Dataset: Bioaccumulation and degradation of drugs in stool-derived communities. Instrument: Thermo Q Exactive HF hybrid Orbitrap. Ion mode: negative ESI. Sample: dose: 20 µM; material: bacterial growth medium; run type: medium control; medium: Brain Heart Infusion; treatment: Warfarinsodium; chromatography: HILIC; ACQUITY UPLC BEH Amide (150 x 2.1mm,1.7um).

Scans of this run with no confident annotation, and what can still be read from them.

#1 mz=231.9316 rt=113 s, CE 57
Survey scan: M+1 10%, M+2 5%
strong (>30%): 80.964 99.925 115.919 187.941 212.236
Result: Likely inorganic or metal-containing ion. (p = 0.65)

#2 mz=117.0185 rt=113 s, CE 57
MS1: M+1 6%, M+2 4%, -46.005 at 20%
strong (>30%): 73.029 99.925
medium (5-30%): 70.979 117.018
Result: The ion is C4H5O4-. A better scan would help confirm this.

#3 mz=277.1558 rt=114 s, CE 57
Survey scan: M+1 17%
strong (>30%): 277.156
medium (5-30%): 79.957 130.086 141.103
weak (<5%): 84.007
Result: [M-H]- of C15H22N2O3; a weak lead is H-Phe-Leu-OH, CC(C)CC(NC(=O)C(N)Cc1ccccc1)C(=O)O or something close to it. Likely class: Carboxylic acids and derivatives. (p = 0.59).
Candidates for C15H22N2O3 [M-H]-, with the chance of each: H-Phe-Leu-OH, CC(C)CC(NC(=O)C(N)Cc1ccccc1)C(=O)O: 0.15; Phenylalanylisoleucine, CCC(C)C(NC(=O)C(N)Cc1ccccc1)C(=O)O: 0.13; other: 0.72
Annotated peaks: 130.086: C6H12NO2-; 141.103: C7H13N2O-; 277.156: C15H21N2O3- (precursor)
